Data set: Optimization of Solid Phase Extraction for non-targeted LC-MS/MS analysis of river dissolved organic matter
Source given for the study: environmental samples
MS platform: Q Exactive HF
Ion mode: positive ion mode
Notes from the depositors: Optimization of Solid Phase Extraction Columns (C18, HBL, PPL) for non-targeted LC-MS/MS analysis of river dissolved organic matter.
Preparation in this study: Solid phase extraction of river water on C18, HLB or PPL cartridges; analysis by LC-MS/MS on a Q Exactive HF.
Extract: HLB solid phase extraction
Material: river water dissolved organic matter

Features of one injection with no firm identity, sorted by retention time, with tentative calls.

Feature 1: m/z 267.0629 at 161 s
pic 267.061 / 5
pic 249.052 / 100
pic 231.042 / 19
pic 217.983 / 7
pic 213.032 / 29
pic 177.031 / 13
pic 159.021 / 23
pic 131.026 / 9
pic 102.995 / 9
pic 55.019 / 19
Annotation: Tentatively 3-[bis(2-carboxyethyl)phosphoryl]propanoic acid, O=C(O)CCP(=O)(CCC(=O)O)CCC(=O)O (C9H15O7P, [M+H]+). Likely class: Carboxylic acids and derivatives.
Annotated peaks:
- 55.019 = C3H3O+
- 159.021 = C6H8O3P+
- 177.031 = C6H10O4P+ loss of C3H6O3
- 213.032 = C9H10O4P+ loss of 3 H2O
- 231.042 = C9H12O5P+ loss of 2 H2O
- 249.052 = C9H14O6P+ loss of H2O
- 267.061 = C9H16O7P+ (precursor)
Structure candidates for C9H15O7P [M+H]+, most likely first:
- 54% 3-[bis(2-carboxyethyl)phosphoryl]propanoic acid, O=C(O)CCP(=O)(CCC(=O)O)CCC(=O)O
- 46% something else

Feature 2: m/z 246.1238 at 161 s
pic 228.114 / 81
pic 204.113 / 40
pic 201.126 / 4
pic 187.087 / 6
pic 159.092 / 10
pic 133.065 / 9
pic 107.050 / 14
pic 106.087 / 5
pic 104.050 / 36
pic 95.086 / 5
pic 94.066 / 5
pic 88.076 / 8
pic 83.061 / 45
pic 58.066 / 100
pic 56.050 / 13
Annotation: Tentatively 4-Acetamidoantipyrine, CC(=O)Nc1c(C)n(C)n(-c2ccccc2)c1=O (C13H15N3O2, [M+H]+). Likely class: Azoles.
Annotated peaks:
- 56.050 = C3H6N+
- 58.066 = C3H8N+
- 83.061 = C4H7N2+
- 88.076 = C4H10NO+
- 94.066 = C6H8N+
- 95.086 = C7H11+
- 104.050 = C7H6N+
- 107.050 = C7H7O+
- 133.065 = C9H9O+
- 159.092 = C10H11N2+ loss of C3H5NO2
- 187.087 = C11H11N2O+ loss of C2H5NO
- 204.113 = C11H14N3O+ loss of C2H2O
- 228.114 = C13H14N3O+ loss of H2O
Structure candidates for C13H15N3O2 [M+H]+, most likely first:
- 59% 4-Acetamidoantipyrine, CC(=O)Nc1c(C)n(C)n(-c2ccccc2)c1=O
- 41% something else

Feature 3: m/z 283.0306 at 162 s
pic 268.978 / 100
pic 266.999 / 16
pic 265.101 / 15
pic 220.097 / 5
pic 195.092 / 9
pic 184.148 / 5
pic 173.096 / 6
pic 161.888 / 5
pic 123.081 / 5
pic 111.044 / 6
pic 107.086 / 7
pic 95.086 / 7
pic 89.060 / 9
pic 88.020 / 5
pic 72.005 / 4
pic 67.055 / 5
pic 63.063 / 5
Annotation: Reads as inorganic or metal-containing ion. A better scan would help confirm this.

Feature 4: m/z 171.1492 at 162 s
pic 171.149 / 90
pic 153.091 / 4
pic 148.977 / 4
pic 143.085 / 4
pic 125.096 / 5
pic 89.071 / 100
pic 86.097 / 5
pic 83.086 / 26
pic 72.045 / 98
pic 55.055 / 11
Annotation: Likely formula C9H18N2O ([M+H]+, ion C9H19N2O+).
Annotated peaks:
- 55.055 = C4H7+
- 72.045 = C3H6NO+ loss of C6H13N
- 83.086 = C6H11+ loss of C3H8N2O
- 86.097 = C5H12N+ loss of C4H7NO
- 89.071 = C3H9N2O+ loss of C6H10
- 125.096 = C8H13O+ loss of CH6N2
- 171.149 = C9H19N2O+ (precursor)
Structure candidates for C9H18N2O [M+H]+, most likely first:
- 23% 3-Cyclohexyl-1,1-dimethylurea, CN(C)C(=O)NC1CCCCC1
- 77% something else

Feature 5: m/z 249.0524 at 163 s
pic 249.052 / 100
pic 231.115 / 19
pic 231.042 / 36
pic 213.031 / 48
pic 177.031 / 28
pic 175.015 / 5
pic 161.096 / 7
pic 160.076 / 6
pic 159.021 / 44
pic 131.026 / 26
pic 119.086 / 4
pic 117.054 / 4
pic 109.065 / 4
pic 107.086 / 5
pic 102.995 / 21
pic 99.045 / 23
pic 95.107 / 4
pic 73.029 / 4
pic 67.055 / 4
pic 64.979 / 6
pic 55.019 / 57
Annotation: Best ion formula, uncertain: C9H14O6P+.
Annotated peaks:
- 55.019 = C3H3O+
- 67.055 = C5H7+
- 73.029 = C3H5O2+
- 99.045 = C5H7O2+
- 107.086 = C8H11+
- 109.065 = C7H9O+
- 117.054 = C5H9O3+
- 119.086 = C9H11+
- 159.021 = C6H8O3P+ loss of C3H6O3
- 177.031 = C6H10O4P+ loss of C3H4O2
- 213.031 = C9H10O4P+ loss of 2 H2O
- 231.042 = C9H12O5P+ loss of H2O
- 249.052 = C9H14O6P+ (precursor)
Structure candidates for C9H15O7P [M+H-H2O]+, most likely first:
- 30% 3-[bis(2-carboxyethyl)phosphoryl]propanoic acid, O=C(O)CCP(=O)(CCC(=O)O)CCC(=O)O
- 70% something else

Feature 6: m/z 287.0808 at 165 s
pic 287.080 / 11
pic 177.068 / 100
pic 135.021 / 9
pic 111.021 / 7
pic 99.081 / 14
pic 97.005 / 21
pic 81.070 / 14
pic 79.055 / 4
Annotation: Likely CCC1(COP(C)(=O)OC)COP(C)(=O)OC1 (C9H20O6P2, [M+H]+). Likely class: Organooxygen compounds.
Annotated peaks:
- 79.055 = C6H7+
- 81.070 = C6H9+
- 97.005 = CH6O3P+
- 99.081 = C6H11O+
- 111.021 = C2H8O3P+
- 135.021 = C4H8O3P+
- 177.068 = C7H14O3P+ (piece *CC1(CC)COP(C)(=O)OC1)
- 287.080 = C9H21O6P2+ (precursor)
Structure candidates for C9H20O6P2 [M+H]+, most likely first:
- 78% CCC1(COP(C)(=O)OC)COP(C)(=O)OC1
- 22% something else

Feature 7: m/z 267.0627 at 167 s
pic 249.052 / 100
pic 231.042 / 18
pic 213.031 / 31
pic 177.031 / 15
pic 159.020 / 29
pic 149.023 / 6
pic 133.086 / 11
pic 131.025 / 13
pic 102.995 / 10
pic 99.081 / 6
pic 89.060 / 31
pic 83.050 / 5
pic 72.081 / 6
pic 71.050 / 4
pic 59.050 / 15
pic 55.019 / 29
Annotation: Tentatively 3-[bis(2-carboxyethyl)phosphoryl]propanoic acid, O=C(O)CCP(=O)(CCC(=O)O)CCC(=O)O (C9H15O7P, [M+H]+). Likely class: Carboxylic acids and derivatives.
Annotated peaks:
- 55.019 = C3H3O+
- 59.050 = C3H7O+
- 71.050 = C4H7O+
- 83.050 = C5H7O+
- 89.060 = C4H9O2+
- 99.081 = C6H11O+
- 133.086 = C6H13O3+
- 149.023 = C8H5O3+
- 159.020 = C6H8O3P+
- 177.031 = C6H10O4P+ loss of C3H6O3
- 213.031 = C9H10O4P+ loss of 3 H2O
- 231.042 = C9H12O5P+ loss of 2 H2O
- 249.052 = C9H14O6P+ loss of H2O
Structure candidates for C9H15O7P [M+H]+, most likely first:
- 52% 3-[bis(2-carboxyethyl)phosphoryl]propanoic acid, O=C(O)CCP(=O)(CCC(=O)O)CCC(=O)O
- 48% something else

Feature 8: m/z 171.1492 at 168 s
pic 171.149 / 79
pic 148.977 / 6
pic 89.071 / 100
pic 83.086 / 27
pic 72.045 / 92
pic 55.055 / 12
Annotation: Tentatively 3-Cyclohexyl-1,1-dimethylurea, CN(C)C(=O)NC1CCCCC1 or a related isomer (C9H18N2O, [M+H]+).
Annotated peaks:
- 55.055 = C4H7+
- 72.045 = C3H6NO+ loss of C6H13N
- 83.086 = C6H11+ loss of C3H8N2O
- 89.071 = C3H9N2O+ loss of C6H10
- 171.149 = C9H19N2O+ (precursor)
Structure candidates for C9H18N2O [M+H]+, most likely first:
- 32% 3-Cyclohexyl-1,1-dimethylurea, CN(C)C(=O)NC1CCCCC1
- 68% something else

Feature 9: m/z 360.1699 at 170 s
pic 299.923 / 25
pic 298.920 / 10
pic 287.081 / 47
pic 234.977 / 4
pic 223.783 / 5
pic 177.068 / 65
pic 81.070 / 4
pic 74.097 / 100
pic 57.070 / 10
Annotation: Small ions: 74.097 C4H12N+, 57.070 C4H9+. Candidate ion formulas, none certain: C13H32NO6P2+ (66% of fragment height). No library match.

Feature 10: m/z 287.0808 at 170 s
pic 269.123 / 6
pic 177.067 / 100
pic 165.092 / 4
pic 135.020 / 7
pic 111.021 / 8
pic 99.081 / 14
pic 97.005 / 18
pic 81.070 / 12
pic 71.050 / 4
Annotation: Likely CCC1(COP(C)(=O)OC)COP(C)(=O)OC1 (C9H20O6P2, [M+H]+). Likely class: Organooxygen compounds.
Annotated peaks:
- 71.050 = C4H7O+
- 81.070 = C6H9+
- 97.005 = CH6O3P+
- 99.081 = C6H11O+
- 111.021 = C2H8O3P+
- 135.020 = C4H8O3P+
- 177.067 = C7H14O3P+ (piece *CC1(CC)COP(C)(=O)OC1)
Structure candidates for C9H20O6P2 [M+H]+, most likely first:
- 77% CCC1(COP(C)(=O)OC)COP(C)(=O)OC1
- 23% something else

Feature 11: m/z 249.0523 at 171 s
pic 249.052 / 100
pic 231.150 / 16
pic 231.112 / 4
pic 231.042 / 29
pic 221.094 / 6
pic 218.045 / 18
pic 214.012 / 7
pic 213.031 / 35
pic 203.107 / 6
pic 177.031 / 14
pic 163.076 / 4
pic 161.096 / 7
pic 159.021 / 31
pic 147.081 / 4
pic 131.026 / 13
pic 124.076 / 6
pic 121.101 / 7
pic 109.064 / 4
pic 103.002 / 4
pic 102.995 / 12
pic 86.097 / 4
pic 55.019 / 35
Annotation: Precursor loses H2O to 231.042, 2 H2O to 213.031, C6H10O4 to 102.995. Small ions: 124.076 C7H10NO+. No confident formula. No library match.

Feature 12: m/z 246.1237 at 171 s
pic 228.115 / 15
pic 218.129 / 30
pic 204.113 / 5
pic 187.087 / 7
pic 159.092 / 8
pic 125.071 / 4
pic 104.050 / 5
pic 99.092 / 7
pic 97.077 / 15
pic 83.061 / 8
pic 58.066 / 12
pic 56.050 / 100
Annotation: Tentatively Cc1c(N(C)C=O)c(=O)n(-c2ccccc2)n1C (C13H15N3O2, [M+H]+). Likely class: Azoles.
Annotated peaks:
- 56.050 = C3H6N+
- 58.066 = C3H8N+
- 83.061 = C4H7N2+
- 97.077 = C5H9N2+
- 99.092 = C5H11N2+
- 104.050 = C7H6N+
- 125.071 = C6H9N2O+
- 159.092 = C10H11N2+ loss of C3H5NO2
- 187.087 = C11H11N2O+ loss of C2H5NO
- 204.113 = C11H14N3O+ loss of C2H2O
- 218.129 = C12H16N3O+ loss of CO
- 228.115 = C13H14N3O+ loss of H2O
Structure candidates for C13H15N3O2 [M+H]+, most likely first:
- 63% Cc1c(N(C)C=O)c(=O)n(-c2ccccc2)n1C
- 3% CN(C)c1c(C=O)n(C)n(-c2ccccc2)c1=O
- 34% something else

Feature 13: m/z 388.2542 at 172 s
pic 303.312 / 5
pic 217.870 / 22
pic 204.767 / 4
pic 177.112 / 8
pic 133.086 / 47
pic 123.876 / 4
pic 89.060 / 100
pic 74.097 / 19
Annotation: Likely Octaethylene glycol, OCCOCCOCCOCCOCCOCCOCCOCCO (C16H34O9, [M+NH4]+). Likely class: Organooxygen compounds.
Annotated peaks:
- 89.060 = C4H9O2+ (piece *CCOCCO)
- 133.086 = C6H13O3+ (piece *CCOCCOCCO)
- 177.112 = C8H17O4+ (piece *CCOCCOCCOCCO)
Structure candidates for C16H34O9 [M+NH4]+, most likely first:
- 88% Octaethylene glycol, OCCOCCOCCOCCOCCOCCOCCOCCO
- 12% something else

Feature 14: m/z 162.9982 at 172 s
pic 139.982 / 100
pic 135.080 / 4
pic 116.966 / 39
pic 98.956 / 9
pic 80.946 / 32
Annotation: Reads as inorganic or metal-containing ion. A better scan would help confirm this.

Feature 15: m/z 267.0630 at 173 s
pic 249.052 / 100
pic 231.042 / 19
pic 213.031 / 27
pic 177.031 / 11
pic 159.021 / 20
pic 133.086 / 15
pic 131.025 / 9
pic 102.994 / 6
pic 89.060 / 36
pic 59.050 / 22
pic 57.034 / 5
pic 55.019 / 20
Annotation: Tentatively 3-[bis(2-carboxyethyl)phosphoryl]propanoic acid, O=C(O)CCP(=O)(CCC(=O)O)CCC(=O)O (C9H15O7P, [M+H]+). Likely class: Carboxylic acids and derivatives.
Annotated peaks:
- 55.019 = C3H3O+
- 57.034 = C3H5O+
- 59.050 = C3H7O+
- 89.060 = C4H9O2+
- 133.086 = C6H13O3+
- 159.021 = C6H8O3P+
- 177.031 = C6H10O4P+ loss of C3H6O3
- 213.031 = C9H10O4P+ loss of 3 H2O
- 231.042 = C9H12O5P+ loss of 2 H2O
- 249.052 = C9H14O6P+ loss of H2O
Structure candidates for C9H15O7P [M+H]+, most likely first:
- 51% 3-[bis(2-carboxyethyl)phosphoryl]propanoic acid, O=C(O)CCP(=O)(CCC(=O)O)CCC(=O)O
- 49% something else
